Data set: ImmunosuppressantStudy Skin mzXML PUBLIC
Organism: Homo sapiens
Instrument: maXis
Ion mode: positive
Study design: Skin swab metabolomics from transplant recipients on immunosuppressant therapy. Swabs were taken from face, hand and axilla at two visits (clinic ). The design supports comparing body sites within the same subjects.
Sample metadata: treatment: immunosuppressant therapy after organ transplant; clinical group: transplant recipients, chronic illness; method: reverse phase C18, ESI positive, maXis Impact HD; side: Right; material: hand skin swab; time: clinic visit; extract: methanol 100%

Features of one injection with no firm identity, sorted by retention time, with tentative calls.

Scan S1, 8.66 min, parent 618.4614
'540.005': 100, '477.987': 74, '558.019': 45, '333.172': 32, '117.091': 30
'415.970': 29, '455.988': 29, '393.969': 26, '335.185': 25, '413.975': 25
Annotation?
Low-mass fragments fit 117.091 C6H13O2+.

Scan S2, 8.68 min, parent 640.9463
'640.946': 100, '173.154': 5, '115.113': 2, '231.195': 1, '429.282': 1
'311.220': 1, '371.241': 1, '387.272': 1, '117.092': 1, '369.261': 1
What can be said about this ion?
Low-mass fragments fit 117.092 C6H13O2+, 115.113 C7H15O+.

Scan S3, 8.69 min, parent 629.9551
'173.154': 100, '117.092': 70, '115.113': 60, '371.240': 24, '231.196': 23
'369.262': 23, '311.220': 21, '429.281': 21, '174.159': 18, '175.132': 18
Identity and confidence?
Low-mass fragments fit 117.092 C6H13O2+, 115.113 C7H15O+.

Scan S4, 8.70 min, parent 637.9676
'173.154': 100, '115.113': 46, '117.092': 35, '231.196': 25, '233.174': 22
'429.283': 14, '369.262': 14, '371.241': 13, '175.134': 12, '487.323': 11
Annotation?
Low-mass fragments fit 173.154 C10H21O2+, 117.092 C6H13O2+.

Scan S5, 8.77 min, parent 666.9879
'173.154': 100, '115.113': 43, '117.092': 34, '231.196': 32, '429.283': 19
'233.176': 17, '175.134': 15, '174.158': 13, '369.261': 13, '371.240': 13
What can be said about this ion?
Low-mass fragments fit 173.154 C10H21O2+, 117.092 C6H13O2+.

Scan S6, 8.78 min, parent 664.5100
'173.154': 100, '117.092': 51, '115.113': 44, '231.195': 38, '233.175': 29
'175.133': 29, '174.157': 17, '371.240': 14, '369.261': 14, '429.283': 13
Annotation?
Low-mass fragments fit 117.092 C6H13O2+, 115.113 C7H15O+.

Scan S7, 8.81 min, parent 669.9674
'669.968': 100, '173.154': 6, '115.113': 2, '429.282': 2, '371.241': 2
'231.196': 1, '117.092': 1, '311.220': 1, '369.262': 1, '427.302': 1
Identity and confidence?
Low-mass fragments fit 173.154 C10H21O2+, 117.092 C6H13O2+, 115.113 C7H15O+.

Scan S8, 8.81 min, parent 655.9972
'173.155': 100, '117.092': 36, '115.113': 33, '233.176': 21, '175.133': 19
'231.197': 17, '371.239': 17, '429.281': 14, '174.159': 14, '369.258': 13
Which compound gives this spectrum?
Low-mass fragments fit 173.155 C10H21O2+, 117.092 C6H13O2+.

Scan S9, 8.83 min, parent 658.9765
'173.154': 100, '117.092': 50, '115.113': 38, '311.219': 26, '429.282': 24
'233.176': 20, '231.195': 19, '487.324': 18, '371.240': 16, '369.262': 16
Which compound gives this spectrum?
Low-mass fragments fit 173.154 C10H21O2+, 117.092 C6H13O2+, 115.113 C7H15O+.

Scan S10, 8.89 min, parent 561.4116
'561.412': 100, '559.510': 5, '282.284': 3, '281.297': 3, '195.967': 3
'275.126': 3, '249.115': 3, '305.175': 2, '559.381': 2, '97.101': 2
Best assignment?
Tentative composition C32H58NaO6+. Another ion of the same compound would help confirm this.

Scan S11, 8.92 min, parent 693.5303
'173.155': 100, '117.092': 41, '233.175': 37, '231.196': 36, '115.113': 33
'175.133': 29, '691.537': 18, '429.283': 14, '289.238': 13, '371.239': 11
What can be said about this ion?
Low-mass fragments fit 173.155 C10H21O2+, 117.092 C6H13O2+, 115.113 C7H15O+.

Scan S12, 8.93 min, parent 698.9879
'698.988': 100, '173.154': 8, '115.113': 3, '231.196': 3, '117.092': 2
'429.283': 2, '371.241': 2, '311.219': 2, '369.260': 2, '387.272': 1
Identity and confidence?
Low-mass fragments fit 173.154 C10H21O2+, 117.092 C6H13O2+, 115.113 C7H15O+.

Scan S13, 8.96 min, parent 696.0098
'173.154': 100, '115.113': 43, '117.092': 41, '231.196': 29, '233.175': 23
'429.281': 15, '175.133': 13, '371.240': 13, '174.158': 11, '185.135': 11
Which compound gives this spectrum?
Low-mass fragments fit 173.154 C10H21O2+, 115.113 C7H15O+.

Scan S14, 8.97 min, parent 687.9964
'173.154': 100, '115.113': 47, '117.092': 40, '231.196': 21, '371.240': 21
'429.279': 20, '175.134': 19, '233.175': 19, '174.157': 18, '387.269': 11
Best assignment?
Low-mass fragments fit 117.092 C6H13O2+, 115.113 C7H15O+.

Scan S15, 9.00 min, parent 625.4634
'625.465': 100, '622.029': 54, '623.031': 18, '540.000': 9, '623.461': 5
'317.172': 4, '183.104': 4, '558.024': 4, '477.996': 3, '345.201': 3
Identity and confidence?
Tentative composition C34H66NaO8+. Another ion of the same compound would help confirm this.

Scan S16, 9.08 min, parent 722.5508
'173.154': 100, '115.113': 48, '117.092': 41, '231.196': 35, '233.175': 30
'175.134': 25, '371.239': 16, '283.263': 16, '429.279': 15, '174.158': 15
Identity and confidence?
Tentative formulas, best first: C37H76N3O10+ 0.17. Low-mass fragments fit 117.092 C6H13O2+, 115.113 C7H15O+.

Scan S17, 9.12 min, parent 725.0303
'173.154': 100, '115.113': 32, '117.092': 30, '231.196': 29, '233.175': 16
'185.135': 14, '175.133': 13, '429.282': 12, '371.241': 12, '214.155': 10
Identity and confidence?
Low-mass fragments fit 173.154 C10H21O2+, 115.113 C7H15O+.

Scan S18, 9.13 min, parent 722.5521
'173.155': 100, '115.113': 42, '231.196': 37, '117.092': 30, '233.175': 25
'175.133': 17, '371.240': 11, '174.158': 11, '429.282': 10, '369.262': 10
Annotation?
Low-mass fragments fit 173.155 C10H21O2+, 115.113 C7H15O+.

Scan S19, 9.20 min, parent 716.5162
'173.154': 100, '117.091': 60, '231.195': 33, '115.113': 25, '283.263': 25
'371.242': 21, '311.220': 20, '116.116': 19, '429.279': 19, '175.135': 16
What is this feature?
Low-mass fragments fit 173.154 C10H21O2+, 115.113 C7H15O+.

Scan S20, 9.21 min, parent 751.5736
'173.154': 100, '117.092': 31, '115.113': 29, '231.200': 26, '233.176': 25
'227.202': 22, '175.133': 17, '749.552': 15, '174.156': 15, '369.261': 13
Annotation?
Low-mass fragments fit 117.092 C6H13O2+.

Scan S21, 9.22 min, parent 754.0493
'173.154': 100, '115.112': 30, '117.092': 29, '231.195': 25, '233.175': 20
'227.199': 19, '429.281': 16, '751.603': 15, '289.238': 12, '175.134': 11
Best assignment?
Low-mass fragments fit 173.154 C10H21O2+, 115.112 C7H15O+.

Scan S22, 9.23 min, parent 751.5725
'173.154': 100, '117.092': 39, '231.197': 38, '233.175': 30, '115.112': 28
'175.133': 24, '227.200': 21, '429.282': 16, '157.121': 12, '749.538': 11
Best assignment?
Low-mass fragments fit 117.092 C6H13O2+, 115.112 C7H15O+.

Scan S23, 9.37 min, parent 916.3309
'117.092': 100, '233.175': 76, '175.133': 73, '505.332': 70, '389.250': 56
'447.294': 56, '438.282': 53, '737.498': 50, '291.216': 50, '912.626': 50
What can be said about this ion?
Unassigned.

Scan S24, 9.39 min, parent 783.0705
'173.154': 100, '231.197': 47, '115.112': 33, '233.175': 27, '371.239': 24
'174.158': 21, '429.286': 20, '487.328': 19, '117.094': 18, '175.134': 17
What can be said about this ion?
Low-mass fragments fit 173.154 C10H21O2+, 115.112 C7H15O+.

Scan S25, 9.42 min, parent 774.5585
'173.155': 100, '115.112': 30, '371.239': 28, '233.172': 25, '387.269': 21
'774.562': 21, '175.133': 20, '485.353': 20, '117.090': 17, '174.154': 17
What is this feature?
Low-mass fragments fit 115.112 C7H15O+.

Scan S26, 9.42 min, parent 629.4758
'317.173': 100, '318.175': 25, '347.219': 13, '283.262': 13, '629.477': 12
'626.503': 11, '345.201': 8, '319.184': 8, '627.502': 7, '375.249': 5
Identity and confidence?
Tentative composition C37H66NaO6+. Another ion of the same compound would help confirm this.
Fragment ions: 283.262 C18H35O2+; 347.219 C19H32NaO4+; 375.249 C21H36NaO4+; 629.477 C37H66NaO6+ precursor

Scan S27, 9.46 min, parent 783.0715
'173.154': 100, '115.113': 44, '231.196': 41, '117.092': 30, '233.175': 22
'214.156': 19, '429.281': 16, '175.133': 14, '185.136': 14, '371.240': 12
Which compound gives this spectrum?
Low-mass fragments fit 173.154 C10H21O2+, 117.092 C6H13O2+, 115.113 C7H15O+.

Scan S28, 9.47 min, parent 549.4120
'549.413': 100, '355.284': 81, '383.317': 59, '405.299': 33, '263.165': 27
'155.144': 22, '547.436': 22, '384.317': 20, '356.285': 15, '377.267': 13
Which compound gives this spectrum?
Tentative composition C31H58NaO6+.
Fragment ions: 155.144 C10H19O+; 263.165 C16H23O3+; 377.267 C21H38NaO4+; 383.317 C23H43O4+; 405.299 C23H42NaO4+; 549.413 C31H58NaO6+ precursor

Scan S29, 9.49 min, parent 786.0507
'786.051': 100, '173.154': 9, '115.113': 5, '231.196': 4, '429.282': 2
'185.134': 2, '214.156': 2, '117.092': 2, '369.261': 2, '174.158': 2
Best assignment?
Low-mass fragments fit 173.154 C10H21O2+, 117.092 C6H13O2+.

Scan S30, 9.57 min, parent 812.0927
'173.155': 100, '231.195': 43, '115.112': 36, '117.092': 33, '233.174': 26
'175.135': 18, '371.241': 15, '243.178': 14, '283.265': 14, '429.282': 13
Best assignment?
Low-mass fragments fit 173.155 C10H21O2+, 117.092 C6H13O2+, 115.112 C7H15O+.
